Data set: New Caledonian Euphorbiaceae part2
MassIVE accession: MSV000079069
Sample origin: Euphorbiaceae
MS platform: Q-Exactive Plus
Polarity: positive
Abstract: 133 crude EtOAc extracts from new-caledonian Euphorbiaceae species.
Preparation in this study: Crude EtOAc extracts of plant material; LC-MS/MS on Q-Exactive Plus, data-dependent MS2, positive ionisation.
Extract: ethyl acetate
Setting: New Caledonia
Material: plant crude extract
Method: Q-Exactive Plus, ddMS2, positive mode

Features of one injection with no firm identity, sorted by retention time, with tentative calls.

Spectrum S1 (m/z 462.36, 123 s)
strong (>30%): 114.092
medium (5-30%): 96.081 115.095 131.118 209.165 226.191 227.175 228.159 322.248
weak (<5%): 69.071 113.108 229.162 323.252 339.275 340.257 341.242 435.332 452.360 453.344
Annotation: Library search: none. No confident formula. Small ions: 131.118 C6H15N2O+, 114.092 C6H12NO+, 96.081 C6H10N+.

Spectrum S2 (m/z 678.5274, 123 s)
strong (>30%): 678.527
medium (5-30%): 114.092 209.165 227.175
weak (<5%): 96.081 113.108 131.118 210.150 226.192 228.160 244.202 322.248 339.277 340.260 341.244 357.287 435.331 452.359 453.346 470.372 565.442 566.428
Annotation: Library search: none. No confident formula. Small ions: 131.118 C6H15N2O+, 114.092 C6H12NO+, 96.081 C6H10N+.

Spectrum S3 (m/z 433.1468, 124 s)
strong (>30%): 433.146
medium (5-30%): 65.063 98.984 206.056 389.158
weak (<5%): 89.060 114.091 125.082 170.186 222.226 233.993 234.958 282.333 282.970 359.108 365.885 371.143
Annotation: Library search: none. No confident formula. Small ions: 125.082 C5H9N4+, 114.091 C6H12NO+, 89.060 C4H9O2+.

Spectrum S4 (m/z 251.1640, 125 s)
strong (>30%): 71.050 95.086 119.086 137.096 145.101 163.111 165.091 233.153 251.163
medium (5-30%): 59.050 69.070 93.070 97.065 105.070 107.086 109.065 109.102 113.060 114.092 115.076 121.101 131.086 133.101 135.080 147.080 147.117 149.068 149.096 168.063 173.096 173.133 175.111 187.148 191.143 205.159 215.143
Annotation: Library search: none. No confident formula. Small ions: 173.133 C13H17+, 145.101 C11H13+, 137.096 C9H13O+, 135.080 C9H11O+, 131.086 C10H11+, 119.086 C9H11+, 115.076 C6H11O2+, 114.092 C6H12NO+, 113.060 C6H9O2+, 109.102 C8H13+, 109.065 C7H9O+, 107.086 C8H11+, 105.070 C8H9+, 97.065 C6H9O+, 95.086 C7H11+, 93.070 C7H9+, 71.050 C4H7O+, 69.070 C5H9+, 59.050 C3H7O+.

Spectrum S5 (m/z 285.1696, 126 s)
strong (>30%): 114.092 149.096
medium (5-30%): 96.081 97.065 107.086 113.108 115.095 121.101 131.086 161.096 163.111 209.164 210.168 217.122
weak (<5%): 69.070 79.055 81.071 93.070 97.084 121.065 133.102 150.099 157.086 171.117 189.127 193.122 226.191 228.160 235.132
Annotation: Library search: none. No confident formula. Small ions: 149.096 C10H13O+, 114.092 C6H12NO+, 113.108 C6H13N2+, 107.086 C8H11+, 97.065 C6H9O+, 96.081 C6H10N+.

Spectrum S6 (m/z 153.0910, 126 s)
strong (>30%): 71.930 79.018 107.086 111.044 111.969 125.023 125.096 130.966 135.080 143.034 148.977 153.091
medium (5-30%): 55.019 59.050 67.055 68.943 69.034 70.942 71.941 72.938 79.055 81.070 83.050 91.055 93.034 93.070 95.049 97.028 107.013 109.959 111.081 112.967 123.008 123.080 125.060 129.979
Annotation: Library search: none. No confident formula. Small ions: 135.080 C9H11O+, 125.096 C8H13O+, 125.060 C7H9O2+, 123.080 C8H11O+, 111.081 C7H11O+, 111.044 C6H7O2+, 107.086 C8H11+, 97.028 C5H5O2+, 95.049 C6H7O+, 93.070 C7H9+, 93.034 C6H5O+, 91.055 C7H7+, 83.050 C5H7O+, 81.070 C6H9+, 79.055 C6H7+, 79.018 C5H3O+, 69.034 C4H5O+, 67.055 C5H7+, 59.050 C3H7O+, 55.019 C3H3O+.

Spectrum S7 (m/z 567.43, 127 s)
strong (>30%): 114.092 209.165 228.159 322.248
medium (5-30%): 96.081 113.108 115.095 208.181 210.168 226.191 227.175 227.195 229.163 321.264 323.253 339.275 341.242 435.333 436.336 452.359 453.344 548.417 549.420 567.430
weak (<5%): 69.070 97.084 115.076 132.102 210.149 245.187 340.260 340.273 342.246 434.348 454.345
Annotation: Tentative composition C30H56N5O5+. What was isolated is the M+1 isotope of that ion. Confidence 0.55.

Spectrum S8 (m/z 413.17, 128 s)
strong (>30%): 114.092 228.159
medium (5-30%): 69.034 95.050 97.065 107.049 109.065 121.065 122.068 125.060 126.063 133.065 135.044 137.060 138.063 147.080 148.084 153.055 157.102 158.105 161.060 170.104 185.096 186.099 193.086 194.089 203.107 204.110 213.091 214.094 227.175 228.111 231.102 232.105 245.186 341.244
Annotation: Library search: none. No confident formula. Small ions: 157.102 C12H13+, 153.055 C8H9O3+, 125.060 C7H9O2+, 121.065 C8H9O+, 114.092 C6H12NO+, 109.065 C7H9O+, 107.049 C7H7O+, 97.065 C6H9O+, 95.050 C6H7O+, 69.034 C4H5O+.

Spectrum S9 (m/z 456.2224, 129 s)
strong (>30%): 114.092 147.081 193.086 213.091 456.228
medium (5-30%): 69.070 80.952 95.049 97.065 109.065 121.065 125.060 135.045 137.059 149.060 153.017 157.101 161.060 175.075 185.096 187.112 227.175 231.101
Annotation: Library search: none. No confident formula. Small ions: 157.101 C12H13+, 125.060 C7H9O2+, 121.065 C8H9O+, 114.092 C6H12NO+, 109.065 C7H9O+, 97.065 C6H9O+, 95.049 C6H7O+, 69.070 C5H9+.

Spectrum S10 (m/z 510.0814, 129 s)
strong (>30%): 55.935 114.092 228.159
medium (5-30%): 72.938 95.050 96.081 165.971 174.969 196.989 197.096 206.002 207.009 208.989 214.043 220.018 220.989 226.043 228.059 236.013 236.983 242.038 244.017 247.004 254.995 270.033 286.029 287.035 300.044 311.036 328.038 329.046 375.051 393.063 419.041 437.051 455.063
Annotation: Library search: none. No confident formula. Small ions: 114.092 C6H12NO+, 96.081 C6H10N+, 95.050 C6H7O+.

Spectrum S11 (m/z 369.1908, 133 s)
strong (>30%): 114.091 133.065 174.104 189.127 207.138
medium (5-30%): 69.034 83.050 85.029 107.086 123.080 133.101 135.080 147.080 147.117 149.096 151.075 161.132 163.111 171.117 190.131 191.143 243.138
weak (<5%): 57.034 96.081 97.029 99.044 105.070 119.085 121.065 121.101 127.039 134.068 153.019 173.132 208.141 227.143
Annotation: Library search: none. No confident formula. Small ions: 171.117 C13H15+, 161.132 C12H17+, 149.096 C10H13O+, 123.080 C8H11O+, 114.091 C6H12NO+, 107.086 C8H11+, 85.029 C4H5O2+, 83.050 C5H7O+, 69.034 C4H5O+.

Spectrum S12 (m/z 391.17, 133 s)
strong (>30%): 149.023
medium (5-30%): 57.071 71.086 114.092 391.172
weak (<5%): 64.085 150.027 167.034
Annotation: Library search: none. No confident formula. Small ions: 114.092 C6H12NO+, 71.086 C5H11+, 57.071 C4H9+.

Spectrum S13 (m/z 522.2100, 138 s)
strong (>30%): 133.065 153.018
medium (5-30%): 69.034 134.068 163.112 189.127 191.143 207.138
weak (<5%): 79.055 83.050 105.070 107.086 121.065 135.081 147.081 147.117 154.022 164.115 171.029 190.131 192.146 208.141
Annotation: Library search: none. No confident formula. Small ions: 163.112 C11H15O+, 69.034 C4H5O+.

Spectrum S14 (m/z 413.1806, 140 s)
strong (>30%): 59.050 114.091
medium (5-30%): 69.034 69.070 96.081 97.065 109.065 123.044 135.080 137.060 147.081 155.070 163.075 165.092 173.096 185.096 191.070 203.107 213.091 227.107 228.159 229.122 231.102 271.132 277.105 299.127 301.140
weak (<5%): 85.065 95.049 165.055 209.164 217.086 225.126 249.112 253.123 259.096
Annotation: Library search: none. No confident formula. Small ions: 135.080 C9H11O+, 123.044 C7H7O2+, 114.091 C6H12NO+, 109.065 C7H9O+, 97.065 C6H9O+, 96.081 C6H10N+, 69.070 C5H9+, 59.050 C3H7O+.

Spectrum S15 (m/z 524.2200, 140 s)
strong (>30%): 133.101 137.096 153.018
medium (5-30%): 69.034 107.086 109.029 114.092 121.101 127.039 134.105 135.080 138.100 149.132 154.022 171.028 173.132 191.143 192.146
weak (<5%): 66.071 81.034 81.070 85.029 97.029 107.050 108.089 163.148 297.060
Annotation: Tentative composition C26H35O11+. What was isolated is the M+1 isotope of that ion. Confidence 0.87.
